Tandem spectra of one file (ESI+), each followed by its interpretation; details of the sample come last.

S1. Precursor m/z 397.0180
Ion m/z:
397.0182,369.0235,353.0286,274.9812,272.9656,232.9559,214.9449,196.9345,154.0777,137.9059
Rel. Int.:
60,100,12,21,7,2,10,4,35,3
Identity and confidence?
Precursor loses CO to 369.0235, CO2 to 353.0286. Ranked ion formulas (unconfirmed): C19H14BrN2O3+, score 0.13. Retention 7.6 min.

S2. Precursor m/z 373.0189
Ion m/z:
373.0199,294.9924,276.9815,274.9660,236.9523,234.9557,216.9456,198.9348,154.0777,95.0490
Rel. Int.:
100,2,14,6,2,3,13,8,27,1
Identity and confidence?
Reads as inorganic or metal-containing ion. Retention 7.4 min.

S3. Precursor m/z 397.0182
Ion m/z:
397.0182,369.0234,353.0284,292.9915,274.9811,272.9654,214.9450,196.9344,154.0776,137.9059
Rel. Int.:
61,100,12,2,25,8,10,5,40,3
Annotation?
Precursor loses CO to 369.0234, CO2 to 353.0284. Ranked ion formulas (unconfirmed): C19H14BrN2O3+, score 0.13. Retention 7.0 min.

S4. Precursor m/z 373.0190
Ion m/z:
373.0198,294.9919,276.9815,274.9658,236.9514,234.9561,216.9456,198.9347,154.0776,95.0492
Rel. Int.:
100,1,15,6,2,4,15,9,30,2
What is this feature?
Reads as inorganic or metal-containing ion. Retention 7.0 min.

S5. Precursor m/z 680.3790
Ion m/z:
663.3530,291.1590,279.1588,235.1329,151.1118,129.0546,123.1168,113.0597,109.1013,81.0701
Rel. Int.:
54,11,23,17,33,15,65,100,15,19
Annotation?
Precursor loses NH3 to 663.3530. Ranked ion formulas (unconfirmed): C39H54NO9+, score 0.72. If C39H54NO9+: main product ions: 663.3530 C39H51O9+, 291.1590 C17H23O4+, 279.1588 C16H23O4+, 235.1329 C14H19O3+, 151.1118 C10H15O+, 129.0546 C6H9O3+, 123.1168 C9H15+, 113.0597 C6H9O2+, 109.1013 C8H13+, 81.0701 C6H9+. Retention 6.8 min.

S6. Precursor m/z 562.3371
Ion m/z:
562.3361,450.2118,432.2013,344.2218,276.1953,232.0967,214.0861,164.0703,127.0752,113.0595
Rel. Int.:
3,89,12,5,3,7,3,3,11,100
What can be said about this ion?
Best ion formula, uncertain: C31H48NO8+. Retention 6.7 min.
Peak formulas, by exact mass: 113.0595 C6H9O2+ | 127.0752 C7H11O2+ | 232.0967 C13H14NO3+ | 344.2218 C21H30NO3+ | 432.2013 C23H30NO7+ loss of C8H18O | 450.2118 C23H32NO8+ loss of C8H16 | 562.3361 C31H48NO8+ precursor

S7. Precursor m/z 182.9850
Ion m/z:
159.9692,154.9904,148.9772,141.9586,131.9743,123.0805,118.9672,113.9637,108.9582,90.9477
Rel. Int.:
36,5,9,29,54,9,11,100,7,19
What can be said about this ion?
Reads as inorganic or metal-containing ion. Retention 7.4 min.

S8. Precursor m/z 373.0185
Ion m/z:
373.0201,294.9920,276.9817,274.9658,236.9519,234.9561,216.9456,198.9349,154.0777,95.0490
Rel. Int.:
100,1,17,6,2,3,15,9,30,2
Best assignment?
Reads as inorganic or metal-containing ion. Retention 6.8 min.

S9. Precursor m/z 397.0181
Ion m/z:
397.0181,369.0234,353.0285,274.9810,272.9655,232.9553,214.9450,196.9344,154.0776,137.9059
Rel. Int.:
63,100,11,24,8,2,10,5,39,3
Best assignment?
Precursor loses CO to 369.0234, CO2 to 353.0285. Ranked ion formulas (unconfirmed): C19H14BrN2O3+, score 0.13. Retention 6.6 min.

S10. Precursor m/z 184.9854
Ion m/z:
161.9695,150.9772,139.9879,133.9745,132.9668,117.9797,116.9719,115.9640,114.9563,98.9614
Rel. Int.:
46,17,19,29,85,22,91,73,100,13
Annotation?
Reads as inorganic or metal-containing ion. Retention 7.6 min.

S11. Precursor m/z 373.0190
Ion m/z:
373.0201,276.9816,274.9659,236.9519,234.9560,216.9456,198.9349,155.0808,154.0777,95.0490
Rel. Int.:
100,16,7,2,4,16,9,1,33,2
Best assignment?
Reads as inorganic or metal-containing ion. Retention 7.5 min.

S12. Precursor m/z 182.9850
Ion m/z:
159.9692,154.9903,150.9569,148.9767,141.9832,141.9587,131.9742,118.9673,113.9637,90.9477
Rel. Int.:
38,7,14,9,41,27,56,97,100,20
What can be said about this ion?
Reads as iron adduct ion (FeC5H7N2O2+). This scan alone may not settle the call. Retention 7.7 min.

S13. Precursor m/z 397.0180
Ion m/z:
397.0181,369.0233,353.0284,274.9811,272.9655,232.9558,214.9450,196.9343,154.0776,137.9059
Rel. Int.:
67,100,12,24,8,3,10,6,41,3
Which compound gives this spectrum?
Precursor loses CO to 369.0233, CO2 to 353.0284. Ranked ion formulas (unconfirmed): C19H14BrN2O3+, score 0.13. Retention 7.1 min.

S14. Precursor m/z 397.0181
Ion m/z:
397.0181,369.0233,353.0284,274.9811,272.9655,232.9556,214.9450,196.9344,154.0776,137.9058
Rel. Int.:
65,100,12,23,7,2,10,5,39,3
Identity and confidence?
Precursor loses CO to 369.0233, CO2 to 353.0284. Ranked ion formulas (unconfirmed): C19H14BrN2O3+, score 0.13. Retention 7.3 min.

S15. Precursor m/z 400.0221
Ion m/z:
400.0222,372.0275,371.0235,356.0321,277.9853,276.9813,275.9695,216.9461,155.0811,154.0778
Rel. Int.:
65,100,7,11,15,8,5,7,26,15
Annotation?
Precursor loses CO to 372.0275, CO2 to 356.0321. Retention 6.9 min.

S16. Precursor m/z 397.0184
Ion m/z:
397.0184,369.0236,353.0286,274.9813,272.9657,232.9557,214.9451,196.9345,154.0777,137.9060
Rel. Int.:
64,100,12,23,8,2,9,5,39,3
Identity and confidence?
Precursor loses CO to 369.0236, CO2 to 353.0286. Ranked ion formulas (unconfirmed): C16H15BrFN2O4+, score 0.08. Retention 7.2 min.

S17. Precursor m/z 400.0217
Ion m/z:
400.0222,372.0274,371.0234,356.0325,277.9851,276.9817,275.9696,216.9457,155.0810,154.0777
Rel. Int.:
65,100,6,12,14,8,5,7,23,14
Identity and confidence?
Precursor loses CO to 372.0274, CO2 to 356.0325. Retention 7.0 min.

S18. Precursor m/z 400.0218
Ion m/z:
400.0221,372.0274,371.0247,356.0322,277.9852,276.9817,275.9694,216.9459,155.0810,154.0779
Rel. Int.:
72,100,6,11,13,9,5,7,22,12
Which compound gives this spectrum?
Precursor loses CO to 372.0274, CO2 to 356.0322. Retention 7.4 min.

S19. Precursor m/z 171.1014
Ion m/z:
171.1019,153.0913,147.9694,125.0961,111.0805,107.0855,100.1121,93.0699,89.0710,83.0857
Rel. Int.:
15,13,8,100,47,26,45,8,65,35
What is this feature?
Ion C9H15O3+, likely [M+H]+ of C9H14O3; structure open. Retention 7.5 min.
Peak formulas, by exact mass: 83.0857 C6H11+ loss of C3H4O3 | 93.0699 C7H9+ loss of C2H6O3 | 107.0855 C8H11+ loss of CH2O2 + H2O | 111.0805 C7H11O+ loss of C2H4O2 | 125.0961 C8H13O+ loss of CH2O2 | 153.0913 C9H13O2+ loss of H2O | 171.1019 C9H15O3+ precursor

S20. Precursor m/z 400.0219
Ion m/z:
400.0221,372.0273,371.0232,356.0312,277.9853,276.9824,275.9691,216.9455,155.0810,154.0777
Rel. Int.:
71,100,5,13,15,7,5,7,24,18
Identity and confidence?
Precursor loses CO to 372.0273, CO2 to 356.0312. Retention 7.5 min.

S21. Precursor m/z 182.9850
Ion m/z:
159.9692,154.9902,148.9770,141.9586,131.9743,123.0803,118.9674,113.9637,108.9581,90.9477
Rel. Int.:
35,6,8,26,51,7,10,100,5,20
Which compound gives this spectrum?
Reads as inorganic or metal-containing ion. Retention 7.5 min.

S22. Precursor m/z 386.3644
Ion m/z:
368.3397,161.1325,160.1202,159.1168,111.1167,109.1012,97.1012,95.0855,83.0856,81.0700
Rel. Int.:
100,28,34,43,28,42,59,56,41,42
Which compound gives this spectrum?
Best ion formula, uncertain: C23H48NO3+. This scan alone may not settle the call. Retention 7.0 min.
Peak formulas, by exact mass: 81.0700 C6H9+ | 83.0856 C6H11+ | 95.0855 C7H11+ | 97.1012 C7H13+ | 109.1012 C8H13+ | 111.1167 C8H15+ | 159.1168 C12H15+ | 161.1325 C12H17+

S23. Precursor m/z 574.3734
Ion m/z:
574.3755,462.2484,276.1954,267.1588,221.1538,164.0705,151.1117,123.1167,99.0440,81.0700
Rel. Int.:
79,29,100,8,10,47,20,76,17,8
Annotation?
Ion C33H52NO7+, likely [M+H]+ of C33H51NO7; structure open. Retention 6.8 min.
Peak formulas, by exact mass: 81.0700 C6H9+ | 99.0440 C5H7O2+ | 123.1167 C9H15+ | 151.1117 C10H15O+ | 164.0705 C9H10NO2+ | 221.1538 C14H21O2+ | 267.1588 C15H23O4+ | 276.1954 C17H26NO2+ | 462.2484 C25H36NO7+ loss of C8H16 | 574.3755 C33H52NO7+ precursor

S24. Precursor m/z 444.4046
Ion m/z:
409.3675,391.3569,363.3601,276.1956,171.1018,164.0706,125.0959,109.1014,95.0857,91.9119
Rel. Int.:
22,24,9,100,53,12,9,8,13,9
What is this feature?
Best ion formula, uncertain: C26H54NO4+. Retention 7.5 min.

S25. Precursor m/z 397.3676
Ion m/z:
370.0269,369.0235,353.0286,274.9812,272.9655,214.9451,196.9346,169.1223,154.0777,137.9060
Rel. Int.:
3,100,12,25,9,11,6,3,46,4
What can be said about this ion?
Best ion formula, uncertain: C25H49O3+. This scan alone may not settle the call. Some main peaks are unassigned, so the spectrum may be mixed. Retention 7.6 min.

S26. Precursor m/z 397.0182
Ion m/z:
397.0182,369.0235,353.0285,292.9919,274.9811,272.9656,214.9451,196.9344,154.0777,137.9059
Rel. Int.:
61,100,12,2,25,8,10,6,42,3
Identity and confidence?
Precursor loses CO to 369.0235, CO2 to 353.0285. Ranked ion formulas (unconfirmed): C19H14BrN2O3+, score 0.13. Retention 6.9 min.

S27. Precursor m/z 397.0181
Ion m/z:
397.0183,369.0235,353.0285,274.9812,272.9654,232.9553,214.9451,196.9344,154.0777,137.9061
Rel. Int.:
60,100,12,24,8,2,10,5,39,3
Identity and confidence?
Precursor loses CO to 369.0235, CO2 to 353.0285. Ranked ion formulas (unconfirmed): C19H14BrN2O3+, score 0.13. Retention 6.8 min.

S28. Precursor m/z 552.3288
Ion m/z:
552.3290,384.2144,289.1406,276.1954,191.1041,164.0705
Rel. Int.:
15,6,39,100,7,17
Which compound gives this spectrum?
Best ion formula, uncertain: C31H47NNaO6+. This ion alone may not settle the call. Retention 6.6 min.
Peak formulas, by exact mass: 164.0705 C9H10NO2+ | 191.1041 C10H16NaO2+ | 276.1954 C17H26NO2+ | 289.1406 C15H22NaO4+ | 384.2144 C21H31NNaO4+ loss of C10H16O2 | 552.3290 C31H47NNaO6+ precursor

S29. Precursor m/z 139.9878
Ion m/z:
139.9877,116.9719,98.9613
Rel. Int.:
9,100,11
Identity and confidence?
Reads as inorganic or metal-containing ion. Retention 7.6 min.

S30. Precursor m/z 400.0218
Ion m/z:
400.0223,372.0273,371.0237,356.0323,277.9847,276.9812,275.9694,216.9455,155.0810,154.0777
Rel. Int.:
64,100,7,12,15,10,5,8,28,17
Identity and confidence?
Precursor loses CO to 372.0273, CO2 to 356.0323. Retention 7.3 min.

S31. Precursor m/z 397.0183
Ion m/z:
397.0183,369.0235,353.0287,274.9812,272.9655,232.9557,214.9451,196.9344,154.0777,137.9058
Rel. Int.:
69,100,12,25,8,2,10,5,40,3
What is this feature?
Precursor loses CO to 369.0235, CO2 to 353.0287. Ranked ion formulas (unconfirmed): C16H15BrFN2O4+, score 0.09. Retention 7.4 min.

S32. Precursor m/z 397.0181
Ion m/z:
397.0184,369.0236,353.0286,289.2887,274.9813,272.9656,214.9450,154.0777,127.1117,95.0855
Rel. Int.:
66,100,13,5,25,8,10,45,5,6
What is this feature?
Precursor loses CO to 369.0236, CO2 to 353.0286. Small ions: 95.0855 C7H11+. Ranked ion formulas (unconfirmed): C19H14BrN2O3+, score 0.08. Retention 7.5 min.

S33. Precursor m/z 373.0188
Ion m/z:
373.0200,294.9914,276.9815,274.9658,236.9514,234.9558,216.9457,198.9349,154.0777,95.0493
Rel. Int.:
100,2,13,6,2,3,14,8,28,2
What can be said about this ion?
Reads as inorganic or metal-containing ion. Retention 7.3 min.

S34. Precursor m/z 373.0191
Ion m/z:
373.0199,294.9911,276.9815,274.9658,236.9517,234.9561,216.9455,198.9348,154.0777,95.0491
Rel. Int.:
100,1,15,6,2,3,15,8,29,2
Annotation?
Reads as inorganic or metal-containing ion. Retention 6.9 min.

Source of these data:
Species: Homo sapiens
Instrument: Q Exactive
Clinical group: no disease reported
Method: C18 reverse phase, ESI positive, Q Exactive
Material: tooth powder
Extract: methanol-water (1:1)
Project: phase2 1000 teeth
